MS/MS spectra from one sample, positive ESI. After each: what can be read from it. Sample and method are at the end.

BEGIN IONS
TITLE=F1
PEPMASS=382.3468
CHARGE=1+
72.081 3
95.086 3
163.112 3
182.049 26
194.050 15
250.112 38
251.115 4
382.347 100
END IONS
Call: Low-mass fragments fit 95.086 C7H11+, 72.081 C4H10N+. tR 4.2 min.

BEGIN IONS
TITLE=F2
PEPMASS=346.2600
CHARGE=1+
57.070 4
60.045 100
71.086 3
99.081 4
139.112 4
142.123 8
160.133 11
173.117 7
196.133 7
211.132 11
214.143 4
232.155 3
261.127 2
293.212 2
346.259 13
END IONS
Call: Low-mass fragments fit 173.117 C9H17O3+, 160.133 C8H18NO2+, 142.123 C8H16NO+, 60.045 C2H6NO+. tR 3.7 min.

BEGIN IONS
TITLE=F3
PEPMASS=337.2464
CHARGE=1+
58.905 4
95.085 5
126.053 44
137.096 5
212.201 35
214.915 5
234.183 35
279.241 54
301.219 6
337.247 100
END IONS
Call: Fragments: 279.241 C15H32N2NaO+, 212.201 C13H26NO+, 126.053 C4H9NNaO2+. [M+Na]+ of C17H34N2O3, probably 2-[3-(decanoylamino)propyl-dimethylazaniumyl]acetate, CCCCCCCCCC(=O)NCCC[N+](C)(C)CC(=O)[O-]. (p = 0.71). tR 4.2 min.
Candidates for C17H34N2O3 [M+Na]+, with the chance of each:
2-[3-(decanoylamino)propyl-dimethylazaniumyl]acetate, CCCCCCCCCC(=O)NCCC[N+](C)(C)CC(=O)[O-] 71%
not listed 29%

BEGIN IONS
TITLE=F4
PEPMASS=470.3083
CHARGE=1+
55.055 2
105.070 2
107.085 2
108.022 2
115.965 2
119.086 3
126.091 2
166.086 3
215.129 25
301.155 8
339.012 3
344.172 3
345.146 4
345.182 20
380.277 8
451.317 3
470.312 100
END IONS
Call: Low-mass fragments fit 166.086 C9H12NO2+, 126.091 C7H12NO+, 119.086 C9H11+, 105.070 C8H9+, 55.055 C4H7+. tR 3.9 min.

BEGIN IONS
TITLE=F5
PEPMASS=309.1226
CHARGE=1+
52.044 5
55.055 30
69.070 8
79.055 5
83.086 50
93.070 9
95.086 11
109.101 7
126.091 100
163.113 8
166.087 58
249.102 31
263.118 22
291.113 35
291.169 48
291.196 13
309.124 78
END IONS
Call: Best ion formula, uncertain: C18H17N2O3+. (p = 0.70). tR 4.2 min.

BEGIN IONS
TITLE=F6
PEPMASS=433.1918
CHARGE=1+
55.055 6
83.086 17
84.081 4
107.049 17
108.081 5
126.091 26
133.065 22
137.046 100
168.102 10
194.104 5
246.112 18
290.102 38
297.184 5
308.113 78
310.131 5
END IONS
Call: Low-mass fragments fit 137.046 C5H5N4O+, 126.091 C7H12NO+, 107.049 C7H7O+, 83.086 C6H11+, 55.055 C4H7+. tR 3.7 min.

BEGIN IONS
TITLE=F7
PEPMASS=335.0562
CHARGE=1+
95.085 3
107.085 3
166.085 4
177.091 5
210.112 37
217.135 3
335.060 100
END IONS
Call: Low-mass fragments fit 107.085 C8H11+, 95.085 C7H11+. tR 3.7 min.

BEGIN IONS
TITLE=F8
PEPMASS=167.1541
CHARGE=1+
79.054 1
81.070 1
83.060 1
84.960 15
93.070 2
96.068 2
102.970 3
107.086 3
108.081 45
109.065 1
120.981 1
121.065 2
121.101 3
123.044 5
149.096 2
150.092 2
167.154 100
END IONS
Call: Best ion formula, uncertain: C10H19N2+. This spectrum alone may not be enough to confirm it. (p = 0.82). tR 3.3 min.

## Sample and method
Species: Homo sapiens
Mass spectrometer: Q Exactive
Sample: material: stool; method: C18 reverse phase, positive mode, Q Exactive; extract: ethanol-water (9:1); treatment: baseline (normal sleep); time: visit 2
Dataset: ONR Primary - Stool
Tags: metabolomics, GNPS, Humans, Sleep
